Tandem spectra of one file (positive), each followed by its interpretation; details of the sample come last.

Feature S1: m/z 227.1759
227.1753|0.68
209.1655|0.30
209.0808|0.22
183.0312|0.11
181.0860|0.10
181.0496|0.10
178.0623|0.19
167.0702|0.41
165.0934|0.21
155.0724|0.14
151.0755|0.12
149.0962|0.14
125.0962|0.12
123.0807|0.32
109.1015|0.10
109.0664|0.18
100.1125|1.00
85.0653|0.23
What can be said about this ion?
The ion is C12H23N2O2+. A better scan would help confirm this. Eluted at 1.4 min.
Assigned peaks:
85.0653: C5H9O+ (C7H14N2O lost)
100.1125: C6H14N+ (C6H9NO2 lost)
109.1015: C8H13+ (C4H10N2O2 lost)
149.0962: C10H13O+ (C2H10N2O lost)
209.1655: C12H21N2O+ (H2O lost)
227.1753: C12H23N2O2+ precursor

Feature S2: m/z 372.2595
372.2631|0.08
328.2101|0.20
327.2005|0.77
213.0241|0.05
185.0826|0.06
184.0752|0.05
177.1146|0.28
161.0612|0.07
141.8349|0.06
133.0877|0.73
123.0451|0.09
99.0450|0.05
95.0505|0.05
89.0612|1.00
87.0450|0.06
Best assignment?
The ion is C16H38NO8+. A better scan would help confirm this. Eluted at 1.4 min.

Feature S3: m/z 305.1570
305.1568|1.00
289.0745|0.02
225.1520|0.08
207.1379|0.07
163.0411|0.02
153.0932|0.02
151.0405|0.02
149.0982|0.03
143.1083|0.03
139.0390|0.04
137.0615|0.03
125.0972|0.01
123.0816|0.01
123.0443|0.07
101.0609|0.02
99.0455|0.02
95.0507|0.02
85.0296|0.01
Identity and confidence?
Ion formula probably C12H26NaO7+. A better scan would help confirm this. Eluted at 1.4 min.

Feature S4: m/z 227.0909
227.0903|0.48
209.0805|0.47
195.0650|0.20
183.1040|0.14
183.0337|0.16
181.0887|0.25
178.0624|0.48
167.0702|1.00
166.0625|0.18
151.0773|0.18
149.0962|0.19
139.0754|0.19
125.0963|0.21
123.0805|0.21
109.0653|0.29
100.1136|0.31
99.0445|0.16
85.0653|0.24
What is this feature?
Likely formula C11H14O5 ([M+H]+, ion C11H15O5+). Eluted at 1.5 min.
Assigned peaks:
85.0653: C5H9O+ (C6H6O4 lost)
99.0445: C5H7O2+ (C6H8O3 lost)
109.0653: C7H9O+ (C4H6O4 lost)
139.0754: C8H11O2+ (C3H4O3 lost)
149.0962: C10H13O+ (CH2O4 lost)
166.0625: C9H10O3+•
167.0702: C9H11O3+ (C2H4O2 lost)
178.0624: C10H10O3+•
195.0650: C10H11O4+ (CH4O lost)
209.0805: C11H13O4+ (H2O lost)
227.0903: C11H15O5+ precursor

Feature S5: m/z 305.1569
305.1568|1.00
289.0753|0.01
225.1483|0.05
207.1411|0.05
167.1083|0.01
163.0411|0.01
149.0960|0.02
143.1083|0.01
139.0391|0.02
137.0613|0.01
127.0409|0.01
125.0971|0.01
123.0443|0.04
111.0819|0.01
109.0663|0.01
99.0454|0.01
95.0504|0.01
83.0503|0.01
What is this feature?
Ion formula probably C12H26NaO7+. A better scan would help confirm this. Eluted at 1.5 min.

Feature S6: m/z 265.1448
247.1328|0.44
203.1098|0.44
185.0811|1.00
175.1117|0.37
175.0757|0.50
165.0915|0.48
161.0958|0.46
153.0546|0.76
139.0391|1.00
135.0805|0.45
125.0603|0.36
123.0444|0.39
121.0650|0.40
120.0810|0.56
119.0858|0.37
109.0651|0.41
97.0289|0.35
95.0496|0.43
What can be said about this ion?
Small ions: 139.0391 C7H7O3+, 125.0603 C7H9O2+, 123.0444 C7H7O2+, 121.0650 C8H9O+, 120.0810 C8H10N+, 119.0858 C9H11+, 109.0651 C7H9O+, 97.0289 C5H5O2+, 95.0496 C6H7O+. Commonly read as 120.0810 (phenylalanine immonium), though other structures fit. No confident formula. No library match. Eluted at 1.5 min.

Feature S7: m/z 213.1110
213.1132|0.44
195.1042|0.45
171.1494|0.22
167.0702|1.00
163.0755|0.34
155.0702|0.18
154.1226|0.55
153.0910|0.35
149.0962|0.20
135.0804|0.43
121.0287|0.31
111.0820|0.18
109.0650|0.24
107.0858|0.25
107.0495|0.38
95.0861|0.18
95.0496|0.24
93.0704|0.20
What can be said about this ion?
Likely formula C11H16O4 ([M+H]+, ion C11H17O4+). A better scan would help confirm this. Eluted at 1.5 min.
Chance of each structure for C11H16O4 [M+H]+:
4-(3-hydroxypropyl)-2,6-dimethoxyphenol, COc1cc(CCCO)cc(OC)c1O: 27%
other: 73%
Assigned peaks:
93.0704: C7H9+ (C4H8O4 lost)
95.0496: C6H7O+ (C5H10O3 lost)
95.0861: C7H11+ (C4H6O4 lost)
107.0495: C7H7O+ (C4H10O3 lost)
107.0858: C8H11+ (C3H6O4 lost)
109.0650: C7H9O+ (C4H8O3 lost)
149.0962: C10H13O+ (CH2O2 + H2O lost)
153.0910: C9H13O2+ (C2H4O2 lost)
155.0702: C8H11O3+ (C3H6O lost)
163.0755: C10H11O2+ (CH6O2 lost)
167.0702: C9H11O3+ (C2H6O lost)
213.1132: C11H17O4+ precursor

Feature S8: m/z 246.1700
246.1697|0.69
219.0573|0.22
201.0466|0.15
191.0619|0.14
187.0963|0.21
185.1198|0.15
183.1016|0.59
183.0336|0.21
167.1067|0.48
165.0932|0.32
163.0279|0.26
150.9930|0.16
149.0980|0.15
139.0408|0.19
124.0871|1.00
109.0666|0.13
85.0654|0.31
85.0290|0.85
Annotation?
Ion formula probably C12H24NO4+. Eluted at 1.4 min.

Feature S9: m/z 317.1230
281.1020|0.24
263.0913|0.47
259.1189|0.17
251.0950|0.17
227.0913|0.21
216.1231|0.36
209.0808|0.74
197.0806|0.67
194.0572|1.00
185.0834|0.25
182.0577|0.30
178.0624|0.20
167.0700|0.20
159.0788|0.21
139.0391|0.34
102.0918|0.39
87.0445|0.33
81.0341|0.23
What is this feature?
Likely formula C14H20O8 ([M+H]+, ion C14H21O8+). Eluted at 1.4 min.
Assigned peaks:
81.0341: C5H5O+
87.0445: C4H7O2+
139.0391: C7H7O3+ (C7H14O5 lost)
167.0700: C9H11O3+ (C5H10O5 lost)
178.0624: C10H10O3+•
182.0577: C9H10O4+•
194.0572: C10H10O4+•
197.0806: C10H13O4+ (C4H8O4 lost)
209.0808: C11H13O4+ (C3H8O4 lost)
227.0913: C11H15O5+ (C3H6O3 lost)
259.1189: C12H19O6+ (C2H2O2 lost)
263.0913: C14H15O5+ (3 H2O lost)
281.1020: C14H17O6+ (2 H2O lost)

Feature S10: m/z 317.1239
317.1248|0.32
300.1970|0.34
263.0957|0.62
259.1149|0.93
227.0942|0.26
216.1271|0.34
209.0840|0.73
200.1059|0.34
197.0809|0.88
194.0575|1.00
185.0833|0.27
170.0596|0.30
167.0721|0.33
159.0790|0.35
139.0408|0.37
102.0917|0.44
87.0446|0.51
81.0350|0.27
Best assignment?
Small ions: 102.0917 C5H12NO+, 87.0446 C4H7O2+. No confident formula. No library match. Eluted at 1.3 min.

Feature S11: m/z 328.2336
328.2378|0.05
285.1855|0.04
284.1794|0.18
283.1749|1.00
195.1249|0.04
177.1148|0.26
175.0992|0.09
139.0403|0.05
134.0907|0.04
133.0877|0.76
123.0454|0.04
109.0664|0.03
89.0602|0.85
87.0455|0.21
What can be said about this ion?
Ion formula probably C14H34NO7+. Class: Organooxygen compounds. A better scan would help confirm this. Eluted at 1.4 min.
Assigned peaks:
89.0602: C4H9O2+
177.1148: C11H15NO+•
283.1749: C12H27O7+ (C2H7N lost)

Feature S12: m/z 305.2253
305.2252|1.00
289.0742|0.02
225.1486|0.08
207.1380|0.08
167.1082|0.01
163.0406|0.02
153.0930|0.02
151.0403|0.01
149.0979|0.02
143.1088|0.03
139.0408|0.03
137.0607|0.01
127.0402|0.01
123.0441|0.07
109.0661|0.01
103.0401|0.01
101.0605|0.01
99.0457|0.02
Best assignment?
Small ions: 101.0605 C5H9O2+. No confident formula. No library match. Eluted at 1.4 min.

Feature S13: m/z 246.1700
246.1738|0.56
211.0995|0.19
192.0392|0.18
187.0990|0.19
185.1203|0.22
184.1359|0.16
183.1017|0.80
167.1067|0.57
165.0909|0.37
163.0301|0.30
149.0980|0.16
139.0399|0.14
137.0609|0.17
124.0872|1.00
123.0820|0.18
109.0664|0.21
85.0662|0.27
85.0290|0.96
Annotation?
Small ions: 124.0872 C6H10N3+, 85.0290 C4H5O2+. No confident formula. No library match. Eluted at 1.3 min.

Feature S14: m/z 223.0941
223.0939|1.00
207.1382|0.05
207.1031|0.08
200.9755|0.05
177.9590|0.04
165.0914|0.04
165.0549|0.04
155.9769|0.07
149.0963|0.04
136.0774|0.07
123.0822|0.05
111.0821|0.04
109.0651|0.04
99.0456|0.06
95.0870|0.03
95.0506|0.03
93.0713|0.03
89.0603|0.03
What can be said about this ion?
Likely formula C10H16O4 ([M+Na]+, ion C10H16NaO4+). Eluted at 1.3 min.

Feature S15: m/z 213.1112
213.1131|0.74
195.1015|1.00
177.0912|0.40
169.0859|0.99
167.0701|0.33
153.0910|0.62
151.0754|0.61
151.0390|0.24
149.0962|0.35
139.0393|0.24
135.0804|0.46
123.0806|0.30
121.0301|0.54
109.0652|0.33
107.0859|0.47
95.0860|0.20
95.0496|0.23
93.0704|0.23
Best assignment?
The ion is C11H17O4+. A better scan would help confirm this. Eluted at 1.4 min.
Assigned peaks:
93.0704: C7H9+ (C4H8O4 lost)
95.0496: C6H7O+ (C5H10O3 lost)
95.0860: C7H11+ (C4H6O4 lost)
107.0859: C8H11+ (C3H6O4 lost)
109.0652: C7H9O+ (C4H8O3 lost)
139.0393: C7H7O3+ (C4H10O lost)
149.0962: C10H13O+ (CH2O2 + H2O lost)
151.0390: C8H7O3+ (C3H10O lost)
151.0754: C9H11O2+ (C2H6O2 lost)
153.0910: C9H13O2+ (C2H4O2 lost)
167.0701: C9H11O3+ (C2H6O lost)
169.0859: C9H13O3+ (C2H4O lost)
177.0912: C11H13O2+ (2 H2O lost)
195.1015: C11H15O3+ (H2O lost)
213.1131: C11H17O4+ precursor

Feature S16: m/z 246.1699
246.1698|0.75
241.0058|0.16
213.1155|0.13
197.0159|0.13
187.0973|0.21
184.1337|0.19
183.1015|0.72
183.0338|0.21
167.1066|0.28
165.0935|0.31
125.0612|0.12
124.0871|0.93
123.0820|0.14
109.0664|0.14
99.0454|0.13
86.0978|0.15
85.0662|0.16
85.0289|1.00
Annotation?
Ion formula probably C12H24NO4+. Eluted at 1.5 min.

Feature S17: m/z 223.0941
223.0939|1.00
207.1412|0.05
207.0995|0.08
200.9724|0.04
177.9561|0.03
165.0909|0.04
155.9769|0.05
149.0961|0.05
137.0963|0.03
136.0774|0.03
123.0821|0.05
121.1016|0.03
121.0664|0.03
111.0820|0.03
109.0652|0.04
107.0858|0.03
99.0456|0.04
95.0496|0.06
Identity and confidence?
The ion is C10H16NaO4+. A better scan would help confirm this. Eluted at 1.4 min.

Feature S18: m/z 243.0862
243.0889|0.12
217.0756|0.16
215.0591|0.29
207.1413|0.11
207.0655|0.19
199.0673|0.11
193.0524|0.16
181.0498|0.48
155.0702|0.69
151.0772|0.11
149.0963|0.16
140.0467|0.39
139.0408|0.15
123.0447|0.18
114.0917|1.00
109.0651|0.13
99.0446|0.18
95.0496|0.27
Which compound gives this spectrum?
Likely formula C11H14O6 ([M+H]+, ion C11H15O6+). Eluted at 1.3 min.
Chance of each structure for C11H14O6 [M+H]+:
2,3-dihydroxy-1-(4-hydroxy-3,5-dimethoxyphenyl)propan-1-one, COc1cc(C(=O)C(O)CO)cc(OC)c1O: 44%
methyl 2-hydroxy-2-(4-hydroxy-3,5-dimethoxyphenyl)acetate, COC(=O)C(O)c1cc(OC)c(O)c(OC)c1: 4%
other: 52%
Assigned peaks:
95.0496: C6H7O+ (C5H8O5 lost)
99.0446: C5H7O2+ (C6H8O4 lost)
109.0651: C7H9O+ (C4H6O5 lost)
123.0447: C7H7O2+ (C4H8O4 lost)
140.0467: C7H8O3+•
155.0702: C8H11O3+ (C3H4O3 lost)
181.0498: C9H9O4+ (C2H6O2 lost)
207.0655: C11H11O4+ (2 H2O lost)
243.0889: C11H15O6+ precursor

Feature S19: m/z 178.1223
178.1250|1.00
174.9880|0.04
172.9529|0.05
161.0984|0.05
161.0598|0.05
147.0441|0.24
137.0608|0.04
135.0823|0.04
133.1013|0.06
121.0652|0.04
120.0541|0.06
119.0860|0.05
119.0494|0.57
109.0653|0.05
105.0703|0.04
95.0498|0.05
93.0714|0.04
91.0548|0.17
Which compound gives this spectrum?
Precursor loses C3H9N to 119.0494. Small ions: 133.1013 C10H13+, 121.0652 C8H9O+, 119.0860 C9H11+, 109.0653 C7H9O+, 105.0703 C8H9+, 95.0498 C6H7O+, 91.0548 C7H7+. Commonly read as 91.0548 (benzyl or tropylium), though other structures fit. No confident formula. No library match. Eluted at 1.5 min.

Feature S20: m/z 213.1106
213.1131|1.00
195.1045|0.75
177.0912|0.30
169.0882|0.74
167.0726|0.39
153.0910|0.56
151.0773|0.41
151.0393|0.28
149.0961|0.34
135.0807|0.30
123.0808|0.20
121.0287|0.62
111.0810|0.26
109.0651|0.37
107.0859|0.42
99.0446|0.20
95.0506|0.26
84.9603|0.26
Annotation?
Small ions: 109.0651 C7H9O+, 107.0859 C8H11+. No confident formula. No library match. Eluted at 1.3 min.

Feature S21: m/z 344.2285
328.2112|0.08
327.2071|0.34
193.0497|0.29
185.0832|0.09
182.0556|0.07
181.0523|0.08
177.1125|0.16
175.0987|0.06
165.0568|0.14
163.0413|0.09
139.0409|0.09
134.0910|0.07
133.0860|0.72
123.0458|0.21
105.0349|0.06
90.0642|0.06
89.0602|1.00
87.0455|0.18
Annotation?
Likely heptaethylene glycol, OCCOCCOCCOCCOCCOCCOCCO (C14H30O8, [M+NH4]+). A better scan would help confirm this. Eluted at 1.4 min.
Chance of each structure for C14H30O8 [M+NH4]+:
heptaethylene glycol, OCCOCCOCCOCCOCCOCCOCCO: 72%
other: 28%
Assigned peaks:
89.0602: C4H9O2+ from *CCOCCO
133.0860: C6H13O3+ from *CCOCCOCCO
177.1125: C8H17O4+ from *CCOCCOCCOCCO

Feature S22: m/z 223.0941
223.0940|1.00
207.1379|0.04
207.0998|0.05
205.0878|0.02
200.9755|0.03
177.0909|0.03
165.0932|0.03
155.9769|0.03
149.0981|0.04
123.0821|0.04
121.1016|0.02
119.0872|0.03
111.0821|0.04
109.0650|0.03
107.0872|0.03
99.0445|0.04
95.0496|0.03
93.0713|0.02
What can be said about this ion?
The ion is C10H16NaO4+. A better scan would help confirm this. Eluted at 1.5 min.

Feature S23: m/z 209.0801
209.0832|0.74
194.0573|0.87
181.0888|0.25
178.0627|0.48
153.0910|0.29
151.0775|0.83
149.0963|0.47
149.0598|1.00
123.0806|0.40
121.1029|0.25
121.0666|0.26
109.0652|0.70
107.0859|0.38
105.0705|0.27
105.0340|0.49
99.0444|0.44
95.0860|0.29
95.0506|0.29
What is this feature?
Precursor loses C2H4O2 to 149.0598. Small ions: 149.0963 C10H13O+, 109.0652 C7H9O+, 107.0859 C8H11+, 105.0705 C8H9+, 99.0444 C5H7O2+, 95.0860 C7H11+. No confident formula. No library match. Eluted at 1.4 min.

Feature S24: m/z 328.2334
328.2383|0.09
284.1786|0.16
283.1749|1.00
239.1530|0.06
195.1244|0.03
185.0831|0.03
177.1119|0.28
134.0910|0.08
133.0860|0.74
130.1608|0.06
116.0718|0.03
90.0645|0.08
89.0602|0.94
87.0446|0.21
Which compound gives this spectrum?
Tentatively CCOCCOCCOCCOCCOCCOCCO (C14H30O7, [M+NH4]+). Class: Organooxygen compounds. Eluted at 1.5 min.
Chance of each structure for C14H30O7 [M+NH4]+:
CCOCCOCCOCCOCCOCCOCCO: 60%
other: 40%
Assigned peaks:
87.0446: C4H7O2+
89.0602: C4H9O2+
133.0860: C6H13O3+ (C8H21NO4 lost)
177.1119: C8H17O4+ (C6H17NO3 lost)
283.1749: C12H27O7+ (C2H7N lost)

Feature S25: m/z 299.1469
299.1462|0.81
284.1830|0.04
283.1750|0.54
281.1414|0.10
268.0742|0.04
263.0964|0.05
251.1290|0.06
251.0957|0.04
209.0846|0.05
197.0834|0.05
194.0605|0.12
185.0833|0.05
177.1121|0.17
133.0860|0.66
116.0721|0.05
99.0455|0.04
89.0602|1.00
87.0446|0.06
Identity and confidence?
Likely formula C13H24O6 ([M+Na]+, ion C13H24NaO6+). A better scan would help confirm this. Eluted at 1.4 min.
Assigned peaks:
87.0446: C4H7O2+
89.0602: C4H9O2+
133.0860: C6H13O3+ (C7H11NaO3 lost)
177.1121: C8H17O4+ (C5H7NaO2 lost)
299.1462: C13H24NaO6+ precursor

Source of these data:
Listed for the study as a whole: Homo sapiens, environmental samples
Instrument: Orbitrap (Q-Exactive)
Study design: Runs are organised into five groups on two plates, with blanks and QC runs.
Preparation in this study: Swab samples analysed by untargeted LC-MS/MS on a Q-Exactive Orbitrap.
Material: swab
